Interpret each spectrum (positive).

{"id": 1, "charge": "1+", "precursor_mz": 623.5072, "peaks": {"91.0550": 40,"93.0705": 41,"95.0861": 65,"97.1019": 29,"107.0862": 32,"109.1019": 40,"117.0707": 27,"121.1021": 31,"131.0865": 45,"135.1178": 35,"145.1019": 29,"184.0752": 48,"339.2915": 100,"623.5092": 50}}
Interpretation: Fragments with one fitting formula: 145.1019 C11H13+, 135.1178 C10H15+, 131.0865 C10H11+, 121.1021 C9H13+, 117.0707 C9H9+, 109.1019 C8H13+, 107.0862 C8H11+, 97.1019 C7H13+, 95.0861 C7H11+, 93.0705 C7H9+, 91.0550 C7H7+. tR 14.1 min.

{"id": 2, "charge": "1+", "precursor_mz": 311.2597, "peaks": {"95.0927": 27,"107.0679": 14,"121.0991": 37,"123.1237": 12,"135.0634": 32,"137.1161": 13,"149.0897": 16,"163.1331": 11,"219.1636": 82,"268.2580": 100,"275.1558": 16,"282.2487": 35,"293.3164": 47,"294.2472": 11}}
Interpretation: Tentative composition C19H35O3+. Some main peaks are unassigned, so the spectrum may be mixed. tR 14.2 min.

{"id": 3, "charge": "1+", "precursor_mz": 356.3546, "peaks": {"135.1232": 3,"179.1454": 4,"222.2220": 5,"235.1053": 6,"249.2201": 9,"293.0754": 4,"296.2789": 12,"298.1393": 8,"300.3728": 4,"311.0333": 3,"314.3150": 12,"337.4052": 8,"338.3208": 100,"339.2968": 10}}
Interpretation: Tentative composition C22H46NO2+. Estimated probability 0.86. tR 14.2 min.

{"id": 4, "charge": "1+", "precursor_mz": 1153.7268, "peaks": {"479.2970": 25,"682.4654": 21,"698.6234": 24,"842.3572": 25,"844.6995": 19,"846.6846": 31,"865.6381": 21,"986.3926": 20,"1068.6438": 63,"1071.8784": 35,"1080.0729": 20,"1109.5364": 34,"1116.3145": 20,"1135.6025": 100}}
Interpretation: Tentative composition C57H105N2O21+. This ion alone may not settle the call. tR 14.3 min.

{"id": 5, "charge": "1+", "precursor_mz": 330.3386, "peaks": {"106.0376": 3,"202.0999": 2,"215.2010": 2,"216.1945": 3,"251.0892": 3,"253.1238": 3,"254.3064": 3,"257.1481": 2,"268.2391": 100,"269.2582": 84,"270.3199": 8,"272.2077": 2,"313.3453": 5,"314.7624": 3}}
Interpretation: Tentative composition C20H44NO2+. Some main peaks are unassigned, so the spectrum may be mixed. tR 14.3 min.

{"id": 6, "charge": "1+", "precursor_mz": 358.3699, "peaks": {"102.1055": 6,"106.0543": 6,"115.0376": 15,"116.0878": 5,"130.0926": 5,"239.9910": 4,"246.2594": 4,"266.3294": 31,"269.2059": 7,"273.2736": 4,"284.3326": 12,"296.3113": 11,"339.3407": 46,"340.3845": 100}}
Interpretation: Tentative composition C22H48NO2+. tR 14.3 min.

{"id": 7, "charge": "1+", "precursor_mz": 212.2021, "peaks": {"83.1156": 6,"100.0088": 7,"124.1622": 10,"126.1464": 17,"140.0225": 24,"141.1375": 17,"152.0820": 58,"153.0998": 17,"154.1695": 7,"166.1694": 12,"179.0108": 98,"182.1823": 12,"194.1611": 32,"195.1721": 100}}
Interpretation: Tentative composition C13H26NO+. Some main peaks are unassigned, so the spectrum may be mixed. tR 14.3 min.

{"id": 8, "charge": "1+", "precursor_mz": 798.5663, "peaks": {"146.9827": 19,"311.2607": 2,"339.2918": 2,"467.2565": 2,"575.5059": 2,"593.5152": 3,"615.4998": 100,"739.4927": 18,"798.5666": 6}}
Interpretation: Ion C42H82NNaO9P+, likely [M+Na]+ of C42H82NO9P; structure open. Estimated probability 0.76. tR 14.4 min.
Assigned peaks: 146.9827 C2H5NaO4P+; 615.4998 C37H68NaO5+; 739.4927 C39H73NaO9P+ (loss of C3H9N); 798.5666 C42H82NNaO9P+ precursor

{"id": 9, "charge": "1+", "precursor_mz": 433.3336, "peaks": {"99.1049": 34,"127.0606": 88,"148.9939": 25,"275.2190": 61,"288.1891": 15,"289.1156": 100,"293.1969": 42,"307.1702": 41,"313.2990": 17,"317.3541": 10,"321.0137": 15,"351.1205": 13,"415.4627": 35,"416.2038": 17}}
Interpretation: Tentative composition C27H45O4+. This scan alone may not settle the call. Some main peaks are unassigned, so the spectrum may be mixed. tR 14.5 min.

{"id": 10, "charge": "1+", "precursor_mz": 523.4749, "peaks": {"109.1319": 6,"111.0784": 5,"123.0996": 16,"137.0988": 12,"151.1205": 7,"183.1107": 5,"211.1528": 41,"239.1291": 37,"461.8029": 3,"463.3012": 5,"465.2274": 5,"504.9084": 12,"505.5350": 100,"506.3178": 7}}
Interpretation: Ion formula C33H63O4+; adduct and structure open. This scan alone may not settle the call. Some main peaks are unassigned, so the spectrum may be mixed. tR 14.6 min.

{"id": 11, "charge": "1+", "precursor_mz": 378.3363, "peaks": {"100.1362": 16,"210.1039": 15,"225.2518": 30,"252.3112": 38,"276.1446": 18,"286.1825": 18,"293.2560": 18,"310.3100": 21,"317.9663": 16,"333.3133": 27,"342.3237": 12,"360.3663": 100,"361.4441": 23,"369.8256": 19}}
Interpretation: Tentative composition C22H45NNaO2+. This ion alone may not settle the call. Some main peaks are unassigned, so the spectrum may be mixed. tR 14.6 min.

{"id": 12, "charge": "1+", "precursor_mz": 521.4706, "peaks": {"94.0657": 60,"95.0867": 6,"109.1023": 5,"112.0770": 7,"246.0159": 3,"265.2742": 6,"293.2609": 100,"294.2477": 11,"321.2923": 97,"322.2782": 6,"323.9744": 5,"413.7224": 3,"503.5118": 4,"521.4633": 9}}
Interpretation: Candidate ion formulas, none certain: C32H61N2O3+, score 0.69. The first would be C32H60N2O3 as [M+H]+. If C32H61N2O3+: peaks explained: 321.2923 C20H37N2O+, 293.2609 C18H33N2O+, 112.0770 C6H10NO+, 109.1023 C8H13+, 95.0867 C7H11+, 94.0657 C6H8N+. tR 14.6 min.

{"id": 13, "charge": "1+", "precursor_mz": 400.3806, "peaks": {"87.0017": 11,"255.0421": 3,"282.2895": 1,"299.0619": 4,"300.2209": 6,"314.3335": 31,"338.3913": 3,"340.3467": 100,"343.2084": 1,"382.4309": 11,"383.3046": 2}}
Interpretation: Ion formula C24H50NO3+; adduct and structure open. This scan alone may not settle the call. Some main peaks are unassigned, so the spectrum may be mixed. tR 14.6 min.

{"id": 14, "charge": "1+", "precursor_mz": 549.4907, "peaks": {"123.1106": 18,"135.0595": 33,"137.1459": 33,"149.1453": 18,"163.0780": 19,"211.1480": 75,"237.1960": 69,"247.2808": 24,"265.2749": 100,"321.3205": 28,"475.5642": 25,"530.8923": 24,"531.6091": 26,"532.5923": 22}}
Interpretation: Ion formula C35H65O4+; adduct and structure open. This scan alone may not settle the call. Some main peaks are unassigned, so the spectrum may be mixed. tR 14.6 min.

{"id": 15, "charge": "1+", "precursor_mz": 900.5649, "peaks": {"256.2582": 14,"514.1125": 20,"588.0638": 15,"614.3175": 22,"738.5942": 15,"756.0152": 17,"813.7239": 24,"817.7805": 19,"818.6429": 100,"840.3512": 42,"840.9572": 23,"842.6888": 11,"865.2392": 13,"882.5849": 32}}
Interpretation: Tentative composition C47H83NO13P+. This scan alone may not settle the call. Some main peaks are unassigned, so the spectrum may be mixed. tR 14.6 min.

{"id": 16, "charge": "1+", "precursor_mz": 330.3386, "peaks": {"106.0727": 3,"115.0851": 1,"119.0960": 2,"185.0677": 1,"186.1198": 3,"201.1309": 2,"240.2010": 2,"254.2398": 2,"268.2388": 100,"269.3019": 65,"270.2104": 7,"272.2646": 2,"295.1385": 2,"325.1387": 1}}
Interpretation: Tentative composition C20H44NO2+. Some main peaks are unassigned, so the spectrum may be mixed. tR 14.7 min.

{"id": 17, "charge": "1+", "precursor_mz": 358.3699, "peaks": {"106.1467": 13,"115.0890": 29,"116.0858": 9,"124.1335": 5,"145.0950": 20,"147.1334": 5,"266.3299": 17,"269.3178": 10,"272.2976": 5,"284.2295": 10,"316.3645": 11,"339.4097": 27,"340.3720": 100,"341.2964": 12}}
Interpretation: Tentative composition C22H48NO2+. tR 14.7 min.

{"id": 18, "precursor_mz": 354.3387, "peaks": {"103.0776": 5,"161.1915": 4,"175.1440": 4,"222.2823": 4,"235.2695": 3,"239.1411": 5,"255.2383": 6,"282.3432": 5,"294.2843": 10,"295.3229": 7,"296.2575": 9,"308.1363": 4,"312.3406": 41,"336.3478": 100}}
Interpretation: Tentative composition C22H44NO2+. Some main peaks are unassigned, so the spectrum may be mixed. tR 14.7 min.

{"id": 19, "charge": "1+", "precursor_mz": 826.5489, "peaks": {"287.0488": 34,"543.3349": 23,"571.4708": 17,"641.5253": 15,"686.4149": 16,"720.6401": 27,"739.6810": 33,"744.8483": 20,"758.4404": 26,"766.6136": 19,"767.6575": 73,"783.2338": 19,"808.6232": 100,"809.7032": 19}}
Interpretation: Tentative composition C41H81NO13P+. This ion alone may not settle the call. Some main peaks are unassigned, so the spectrum may be mixed. tR 14.7 min.

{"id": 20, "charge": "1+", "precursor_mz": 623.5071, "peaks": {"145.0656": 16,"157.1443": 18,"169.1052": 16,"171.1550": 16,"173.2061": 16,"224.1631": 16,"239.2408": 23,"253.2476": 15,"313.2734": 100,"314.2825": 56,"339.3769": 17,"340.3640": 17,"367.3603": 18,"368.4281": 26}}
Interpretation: Ion formula C41H67O4+; adduct and structure open. This scan alone may not settle the call. Some main peaks are unassigned, so the spectrum may be mixed. tR 14.7 min.

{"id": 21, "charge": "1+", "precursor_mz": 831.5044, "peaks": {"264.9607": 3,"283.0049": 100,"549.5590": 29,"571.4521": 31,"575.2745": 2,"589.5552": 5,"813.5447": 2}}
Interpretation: Tentative composition C41H77NaO13P+. This scan alone may not settle the call. tR 14.7 min.

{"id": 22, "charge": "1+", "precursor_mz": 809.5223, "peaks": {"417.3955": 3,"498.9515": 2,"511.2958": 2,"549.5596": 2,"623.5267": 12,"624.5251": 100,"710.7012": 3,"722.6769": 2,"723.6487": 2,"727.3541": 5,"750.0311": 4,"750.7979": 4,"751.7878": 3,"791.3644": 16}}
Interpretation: Tentative composition C41H78O13P+. This ion alone may not settle the call. tR 14.8 min.

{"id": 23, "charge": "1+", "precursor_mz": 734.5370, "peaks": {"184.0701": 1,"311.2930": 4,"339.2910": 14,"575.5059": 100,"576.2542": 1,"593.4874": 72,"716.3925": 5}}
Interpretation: Tentative composition C39H77NO9P+. Class: Glycerophospholipids. Estimated probability 0.54. tR 14.8 min.
Assigned peaks: 339.2910 C21H39O3+; 575.5059 C37H67O4+

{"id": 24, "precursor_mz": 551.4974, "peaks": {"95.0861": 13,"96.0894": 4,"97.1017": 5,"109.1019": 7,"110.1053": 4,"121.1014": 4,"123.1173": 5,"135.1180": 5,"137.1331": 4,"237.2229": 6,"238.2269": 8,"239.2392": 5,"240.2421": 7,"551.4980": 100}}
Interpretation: Fragments with one fitting formula: 137.1331 C10H17+, 135.1180 C10H15+, 123.1173 C9H15+, 109.1019 C8H13+, 97.1017 C7H13+, 95.0861 C7H11+. tR 14.9 min.

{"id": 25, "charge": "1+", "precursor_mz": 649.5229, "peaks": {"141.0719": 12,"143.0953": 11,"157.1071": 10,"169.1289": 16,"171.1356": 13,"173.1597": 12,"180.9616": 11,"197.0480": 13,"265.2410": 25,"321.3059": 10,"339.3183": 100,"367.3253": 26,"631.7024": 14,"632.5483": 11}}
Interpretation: Tentative composition C43H69O4+. This scan alone may not settle the call. Some main peaks are unassigned, so the spectrum may be mixed. tR 14.9 min.

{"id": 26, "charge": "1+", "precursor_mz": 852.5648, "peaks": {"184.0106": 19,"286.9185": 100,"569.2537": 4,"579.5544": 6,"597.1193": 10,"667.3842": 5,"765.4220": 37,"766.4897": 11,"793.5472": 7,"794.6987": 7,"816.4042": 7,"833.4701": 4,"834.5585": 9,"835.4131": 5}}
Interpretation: Tentative composition C43H83NO13P+. This ion alone may not settle the call. Some main peaks are unassigned, so the spectrum may be mixed. tR 15.1 min.

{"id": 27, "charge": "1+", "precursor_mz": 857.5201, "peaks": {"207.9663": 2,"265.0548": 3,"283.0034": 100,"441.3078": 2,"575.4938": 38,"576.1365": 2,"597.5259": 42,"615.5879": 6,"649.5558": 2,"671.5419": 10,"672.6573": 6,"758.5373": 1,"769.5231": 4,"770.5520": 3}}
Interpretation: Tentative composition C43H79NaO13P+. This scan alone may not settle the call. tR 15.1 min.

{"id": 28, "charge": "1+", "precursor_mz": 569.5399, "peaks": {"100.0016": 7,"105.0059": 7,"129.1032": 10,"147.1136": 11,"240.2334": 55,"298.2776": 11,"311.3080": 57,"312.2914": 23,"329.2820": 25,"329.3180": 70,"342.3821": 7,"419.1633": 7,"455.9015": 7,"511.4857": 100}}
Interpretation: Fragments with one fitting formula: 147.1136 C6H15N2O2+, 129.1032 C6H13N2O+. Candidate ion formulas, none certain: C33H69N4O3+, score 0.10. tR 15.1 min.

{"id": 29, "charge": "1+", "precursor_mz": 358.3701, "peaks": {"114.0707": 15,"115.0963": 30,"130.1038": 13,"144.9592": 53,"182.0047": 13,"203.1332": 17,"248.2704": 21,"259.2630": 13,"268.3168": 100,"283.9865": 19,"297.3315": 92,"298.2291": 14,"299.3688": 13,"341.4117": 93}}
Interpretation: Tentative composition C22H48NO2+. tR 15.2 min.

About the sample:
Organism or sample type: Homo sapiens
MS platform: LTQ Orbitrap Velos
This injection: strain: HEK293T; material: cells; time: 48 h; treatment: viral protein NSP4 plasmid
Title: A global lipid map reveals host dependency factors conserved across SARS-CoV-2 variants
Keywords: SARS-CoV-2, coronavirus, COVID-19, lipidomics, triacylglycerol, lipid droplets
